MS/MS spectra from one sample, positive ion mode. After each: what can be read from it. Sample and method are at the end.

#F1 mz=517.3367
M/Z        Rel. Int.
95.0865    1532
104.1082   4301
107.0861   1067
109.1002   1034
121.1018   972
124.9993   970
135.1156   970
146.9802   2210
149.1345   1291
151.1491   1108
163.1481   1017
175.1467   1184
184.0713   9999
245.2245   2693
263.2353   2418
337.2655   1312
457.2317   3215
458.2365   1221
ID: By mass alone: 151.1491 C11H19+, 149.1345 C11H17+, 104.1082 C5H14NO+, 95.0865 C7H11+. Possible markers: 104.1082 (choline). RT 379 s.

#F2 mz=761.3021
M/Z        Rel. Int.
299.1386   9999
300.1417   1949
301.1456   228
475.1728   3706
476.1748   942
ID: Tentatively Bilirubin glucuronide, C=CC1=C(C)C(=Cc2[nH]c(Cc3[nH]c(C=C4NC(=O)C(C)=C4C=C)c(C)c3CCC(=O)O)c(CCC(=O)OC3OC(C(=O)O)C(O)C(O)C3O)c2C)NC1=O or a related isomer (C39H44N4O12, [M+H]+). Likely class: Tetrapyrroles and derivatives. RT 341 s.
Structure candidates for C39H44N4O12 [M+H]+, most likely first: Bilirubin glucuronide, C=CC1=C(C)C(=Cc2[nH]c(Cc3[nH]c(C=C4NC(=O)C(C)=C4C=C)c(C)c3CCC(=O)O)c(CCC(=O)OC3OC(C(=O)O)C(O)C(O)C3O)c2C)NC1=O 0.23 | mono(glucosyluronic acid)bilirubin, C=CC1=C(C)C(=Cc2[nH]c(Cc3[nH]c(C=C4NC(=O)C(C)=C4C=C)c(C)c3CCC(=O)OC3OC(C(=O)O)C(O)C(O)C3O)c(CCC(=O)O)c2C)NC1=O 0.21 | C=CC1=C(C)C(=Cc2[nH]c(Cc3[nH]c(C=C4NC(=O)C(C)=C4C=C)c(C)c3CCC(=O)O)c(CCC(=O)OC3C(O)C(O)OC(C(=O)O)C3O)c2C)NC1=O 0.03 | C=CC1=C(C)C(=Cc2[nH]c(Cc3[nH]c(C=C4NC(=O)C(C)=C4C=C)c(C)c3CCC(=O)O)c(CCC(=O)OC3C(O)OC(C(=O)O)C(O)C3O)c2C)NC1=O 0.03 | other 0.50

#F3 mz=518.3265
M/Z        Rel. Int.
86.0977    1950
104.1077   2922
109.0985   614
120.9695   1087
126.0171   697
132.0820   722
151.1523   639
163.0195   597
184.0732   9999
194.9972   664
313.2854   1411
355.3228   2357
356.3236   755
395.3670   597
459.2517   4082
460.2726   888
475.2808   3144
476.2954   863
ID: Precursor loses C3H9N to 459.2517. Main product ions: 475.2808 C24H44O7P+, 459.2517 C23H40O7P+, 184.0732 C5H15NO4P+. A weak lead: LPC 18:3, C26H48NO7P, [M+H]+. RT 456 s.

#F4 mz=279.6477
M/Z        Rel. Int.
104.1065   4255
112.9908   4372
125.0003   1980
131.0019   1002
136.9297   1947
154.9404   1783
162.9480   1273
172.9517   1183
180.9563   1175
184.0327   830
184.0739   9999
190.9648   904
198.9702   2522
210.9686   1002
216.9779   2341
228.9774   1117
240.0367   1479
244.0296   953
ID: No confident match or formula. RT 387 s.

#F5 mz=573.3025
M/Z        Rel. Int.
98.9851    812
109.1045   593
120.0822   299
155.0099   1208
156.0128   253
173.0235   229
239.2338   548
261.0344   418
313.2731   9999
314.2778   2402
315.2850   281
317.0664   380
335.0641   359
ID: Fragments: 313.2731 C19H37O3+, 155.0099 C3H8O5P+. Likely the lipid LPI 16:0 (C25H49O12P, [M+H]+). RT 378 s.

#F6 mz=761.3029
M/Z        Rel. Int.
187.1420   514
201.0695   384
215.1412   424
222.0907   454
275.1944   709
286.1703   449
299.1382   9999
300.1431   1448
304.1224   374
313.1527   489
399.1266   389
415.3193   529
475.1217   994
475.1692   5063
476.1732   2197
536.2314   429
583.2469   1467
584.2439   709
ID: Ion formula probably C39H45N4O12+. A better scan would help confirm this. RT 337 s.
Structure candidates for C39H44N4O12 [M+H]+, most likely first: Bilirubin glucuronide, C=CC1=C(C)C(=Cc2[nH]c(Cc3[nH]c(C=C4NC(=O)C(C)=C4C=C)c(C)c3CCC(=O)O)c(CCC(=O)OC3OC(C(=O)O)C(O)C(O)C3O)c2C)NC1=O 0.10 | mono(glucosyluronic acid)bilirubin, C=CC1=C(C)C(=Cc2[nH]c(Cc3[nH]c(C=C4NC(=O)C(C)=C4C=C)c(C)c3CCC(=O)OC3OC(C(=O)O)C(O)C(O)C3O)c(CCC(=O)O)c2C)NC1=O 0.09 | C=CC1=C(C)C(=Cc2[nH]c(Cc3[nH]c(C=C4NC(=O)C(C)=C4C=C)c(C)c3CCC(=O)O)c(CCC(=O)OC3C(O)OC(C(=O)O)C(O)C3O)c2C)NC1=O 0.03 | other 0.78

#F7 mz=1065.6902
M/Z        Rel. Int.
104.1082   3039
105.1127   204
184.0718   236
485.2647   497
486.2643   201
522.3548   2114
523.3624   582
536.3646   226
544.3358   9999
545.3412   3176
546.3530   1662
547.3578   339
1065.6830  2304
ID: The ion is C52H104N2NaO14P2+. Some main peaks are unassigned, so the spectrum may be mixed. RT 410 s.

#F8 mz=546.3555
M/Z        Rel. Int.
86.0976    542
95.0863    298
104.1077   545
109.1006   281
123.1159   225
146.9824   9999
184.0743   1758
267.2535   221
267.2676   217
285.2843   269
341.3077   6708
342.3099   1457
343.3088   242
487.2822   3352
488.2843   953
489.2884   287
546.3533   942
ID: Precursor loses C3H9N to 487.2822. Fragment formulas: 487.2822 C23H45NaO7P+, 341.3077 C21H41O3+, 146.9824 C2H5NaO4P+, 104.1077 C5H14NO+. Likely the lipid LPC 18:0 (C26H54NO7P, [M+Na]+). RT 437 s.

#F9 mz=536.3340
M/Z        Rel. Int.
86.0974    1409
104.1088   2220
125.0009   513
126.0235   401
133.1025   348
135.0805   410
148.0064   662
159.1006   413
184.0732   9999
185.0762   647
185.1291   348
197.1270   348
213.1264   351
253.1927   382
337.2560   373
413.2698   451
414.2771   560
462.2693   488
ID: Ion formula probably C26H51NO8P+. A better scan would help confirm this. RT 331 s.

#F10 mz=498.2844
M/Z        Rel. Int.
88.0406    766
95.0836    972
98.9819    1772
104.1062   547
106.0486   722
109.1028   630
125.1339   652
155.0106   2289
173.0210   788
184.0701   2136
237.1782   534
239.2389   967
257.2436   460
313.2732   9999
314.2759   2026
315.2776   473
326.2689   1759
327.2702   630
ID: Likely the lipid LPS 16:0 (C22H44NO9P, [M+H]+). RT 389 s.

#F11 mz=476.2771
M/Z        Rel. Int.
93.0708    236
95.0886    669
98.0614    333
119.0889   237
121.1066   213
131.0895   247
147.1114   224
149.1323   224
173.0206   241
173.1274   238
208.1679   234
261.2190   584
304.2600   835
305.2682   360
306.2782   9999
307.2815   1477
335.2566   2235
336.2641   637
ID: Precursor loses C2H8NO4P to 335.2566. Fragments: 336.2641 C17H39NO3P+, 335.2566 C21H35O3+, 306.2782 C20H36NO+. Likely the lipid LPE 18:3 (C23H42NO7P, [M+H]+). RT 365 s.

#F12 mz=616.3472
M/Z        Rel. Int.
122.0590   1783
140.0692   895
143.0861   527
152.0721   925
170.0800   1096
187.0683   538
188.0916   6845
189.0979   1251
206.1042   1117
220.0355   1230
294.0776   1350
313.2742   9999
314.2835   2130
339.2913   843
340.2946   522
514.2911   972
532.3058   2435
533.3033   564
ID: Main product ions: 532.3058 C26H47NO8P+, 313.2742 C19H37O3+, 188.0916 C8H14NO4+. C27H55NO12P+; most likely C27H54NO12P as [M+H]+. No structure assigned. RT 386 s.
Structure candidates for C27H54NO12P [M+H]+, most likely first: CCCCCCCCCCCCCCCC(=O)OCC(O)COP(=O)(O)OCCNCC1(O)OCC(O)C(O)C1O 0.41 | CCCCCCCCCCCCCCCC(=O)OC(CO)COP(=O)(O)OCCNCC1(O)OCC(O)C(O)C1O 0.13 | other 0.46

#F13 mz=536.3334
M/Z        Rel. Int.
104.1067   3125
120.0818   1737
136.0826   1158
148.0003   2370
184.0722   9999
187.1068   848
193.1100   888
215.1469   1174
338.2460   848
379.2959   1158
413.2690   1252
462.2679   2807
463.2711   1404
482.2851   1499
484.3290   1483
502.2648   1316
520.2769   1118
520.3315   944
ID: Ion formula probably C26H51NO8P+. A better scan would help confirm this. RT 332 s.

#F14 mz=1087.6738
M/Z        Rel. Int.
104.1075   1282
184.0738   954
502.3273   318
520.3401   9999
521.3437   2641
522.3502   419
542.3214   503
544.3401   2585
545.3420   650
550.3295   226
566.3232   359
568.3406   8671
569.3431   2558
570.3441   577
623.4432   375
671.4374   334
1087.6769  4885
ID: Ion formula probably C56H101N2O14P2+. A better scan would help confirm this. Some main peaks are unassigned, so the spectrum may be mixed. RT 389 s.

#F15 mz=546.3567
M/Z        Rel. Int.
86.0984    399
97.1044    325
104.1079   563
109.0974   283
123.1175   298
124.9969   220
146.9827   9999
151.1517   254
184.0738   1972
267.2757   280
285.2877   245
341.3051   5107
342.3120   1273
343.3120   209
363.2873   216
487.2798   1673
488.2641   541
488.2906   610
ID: Precursor loses C3H9N to 487.2798. Main product ions: 341.3051 C21H41O3+, 146.9827 C2H5NaO4P+. Likely the lipid LPC 18:0 (C26H54NO7P, [M+Na]+). RT 436 s.

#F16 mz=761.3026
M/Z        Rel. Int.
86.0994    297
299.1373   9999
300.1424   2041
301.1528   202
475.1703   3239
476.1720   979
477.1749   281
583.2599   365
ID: Tentatively Bilirubin glucuronide, C=CC1=C(C)C(=Cc2[nH]c(Cc3[nH]c(C=C4NC(=O)C(C)=C4C=C)c(C)c3CCC(=O)O)c(CCC(=O)OC3OC(C(=O)O)C(O)C(O)C3O)c2C)NC1=O or a related isomer (C39H44N4O12, [M+H]+). Likely class: Tetrapyrroles and derivatives. RT 335 s.
Structure candidates for C39H44N4O12 [M+H]+, most likely first: Bilirubin glucuronide, C=CC1=C(C)C(=Cc2[nH]c(Cc3[nH]c(C=C4NC(=O)C(C)=C4C=C)c(C)c3CCC(=O)O)c(CCC(=O)OC3OC(C(=O)O)C(O)C(O)C3O)c2C)NC1=O 0.23 | mono(glucosyluronic acid)bilirubin, C=CC1=C(C)C(=Cc2[nH]c(Cc3[nH]c(C=C4NC(=O)C(C)=C4C=C)c(C)c3CCC(=O)OC3OC(C(=O)O)C(O)C(O)C3O)c(CCC(=O)O)c2C)NC1=O 0.21 | C=CC1=C(C)C(=Cc2[nH]c(Cc3[nH]c(C=C4NC(=O)C(C)=C4C=C)c(C)c3CCC(=O)O)c(CCC(=O)OC3C(O)C(O)OC(C(=O)O)C3O)c2C)NC1=O 0.03 | C=CC1=C(C)C(=Cc2[nH]c(Cc3[nH]c(C=C4NC(=O)C(C)=C4C=C)c(C)c3CCC(=O)O)c(CCC(=O)OC3C(O)OC(C(=O)O)C(O)C3O)c2C)NC1=O 0.03 | other 0.50

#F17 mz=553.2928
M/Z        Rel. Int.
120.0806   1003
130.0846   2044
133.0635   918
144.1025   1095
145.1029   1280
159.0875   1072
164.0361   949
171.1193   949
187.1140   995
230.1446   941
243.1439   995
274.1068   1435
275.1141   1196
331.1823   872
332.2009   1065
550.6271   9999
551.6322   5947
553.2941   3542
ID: No annotation. RT 332 s.

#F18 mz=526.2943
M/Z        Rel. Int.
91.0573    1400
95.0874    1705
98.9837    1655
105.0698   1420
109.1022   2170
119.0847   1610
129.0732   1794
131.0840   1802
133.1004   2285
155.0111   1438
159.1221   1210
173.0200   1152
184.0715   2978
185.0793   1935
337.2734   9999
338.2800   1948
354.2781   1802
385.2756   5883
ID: Precursor loses C2H8NO4P to 385.2756. Main product ions: 337.2734 C21H37O3+, 185.0793 C9H13O4+, 133.1004 C10H13+, 109.1022 C8H13+, 98.9837 H4O4P+, 95.0874 C7H11+. Ion formula probably C27H45NO7P+. Likely class: Glycerophospholipids. RT 385 s.

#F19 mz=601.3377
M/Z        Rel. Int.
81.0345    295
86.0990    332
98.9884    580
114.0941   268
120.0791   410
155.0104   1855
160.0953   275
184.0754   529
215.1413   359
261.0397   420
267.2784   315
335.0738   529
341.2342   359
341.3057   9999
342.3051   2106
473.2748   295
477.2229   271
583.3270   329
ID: Assigned ions: 341.3057 C21H41O3+, 155.0104 C3H8O5P+. Likely the lipid LPI 18:0 (C27H53O12P, [M+H]+). RT 418 s.

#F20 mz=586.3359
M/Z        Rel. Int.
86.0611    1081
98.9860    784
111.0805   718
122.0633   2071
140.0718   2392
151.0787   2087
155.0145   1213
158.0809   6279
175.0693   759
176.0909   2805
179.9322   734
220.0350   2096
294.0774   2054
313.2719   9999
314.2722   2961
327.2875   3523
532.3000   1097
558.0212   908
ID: Precursor loses 3 H2O to 532.3000. C26H53NO11P+; most likely C26H52NO11P as [M+H]+. No structure assigned. A better scan would help confirm this. RT 393 s.

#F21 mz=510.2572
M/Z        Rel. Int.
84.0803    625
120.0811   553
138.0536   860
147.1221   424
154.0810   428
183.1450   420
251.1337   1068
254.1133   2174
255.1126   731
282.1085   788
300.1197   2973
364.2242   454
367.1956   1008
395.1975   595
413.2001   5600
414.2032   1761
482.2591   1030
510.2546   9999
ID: Precursor loses CO to 482.2591. Ion formula probably C26H37N3NaO6+. Another ion of the same compound would help confirm this. RT 341 s.

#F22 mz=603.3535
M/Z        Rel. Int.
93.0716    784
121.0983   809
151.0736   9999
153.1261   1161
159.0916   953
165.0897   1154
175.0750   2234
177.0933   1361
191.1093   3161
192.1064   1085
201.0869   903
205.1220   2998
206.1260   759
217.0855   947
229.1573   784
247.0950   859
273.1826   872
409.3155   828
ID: Ion formula probably C34H51O9+. A better scan would help confirm this. RT 362 s.

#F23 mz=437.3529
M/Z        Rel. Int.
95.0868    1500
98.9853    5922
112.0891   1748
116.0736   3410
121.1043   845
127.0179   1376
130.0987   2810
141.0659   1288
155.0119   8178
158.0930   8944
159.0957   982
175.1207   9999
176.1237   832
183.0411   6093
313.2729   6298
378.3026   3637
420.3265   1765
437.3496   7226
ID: Precursor loses NH3 to 420.3265. Main product ions: 313.2729 C19H37O3+, 175.1207 C6H15N4O2+, 158.0930 C6H12N3O2+. Likely the lipid FA 18:2 amide of arginine (C24H44N4O3, [M+H]+). RT 453 s.

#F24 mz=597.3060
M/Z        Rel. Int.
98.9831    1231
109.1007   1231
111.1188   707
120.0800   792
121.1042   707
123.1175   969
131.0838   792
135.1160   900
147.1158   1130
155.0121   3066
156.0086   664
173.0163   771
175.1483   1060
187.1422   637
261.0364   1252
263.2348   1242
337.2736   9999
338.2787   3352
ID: A weak lead: LPI 18:2, C27H49O12P, [M+H]+. RT 368 s.

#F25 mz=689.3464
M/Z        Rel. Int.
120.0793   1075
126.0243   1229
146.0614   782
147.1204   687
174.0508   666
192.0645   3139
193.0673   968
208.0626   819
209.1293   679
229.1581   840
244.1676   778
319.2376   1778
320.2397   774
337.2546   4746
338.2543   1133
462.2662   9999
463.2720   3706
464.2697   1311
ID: Main product ions: 319.2376 C19H31N2O2+, 209.1293 C11H17N2O2+, 192.0645 C10H10NO3+, 147.1204 C8H19S+, 146.0614 C9H8NO+. Ion formula probably C36H53N2O9S+. RT 320 s.
Structure candidates for C36H52N2O9S [M+H]+, most likely first: CC(CCC(=O)NCCS(=O)(=O)O)C1CCC2C3C(O)CC4CC(OC(=O)CC5C(=O)Nc6ccccc65)CCC4(C)C3CC(O)C12C (in silico) 0.16 | other 0.84

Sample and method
Organism: Mus musculus
Acquired on: maXis
Sample metadata: background: antibiotic treated (ampicillin, vancomycin, neomycin, metronidazole); treatment: vehicle gavage; extract: methanol-water (7:3); method: C18 reverse phase, ESI positive, maXis Impact HD; health: healthy; material: jejunum
Project: Antibiotic Mice All Tissue
Keywords: Antibiotics, Bile Acids, Mice tissue
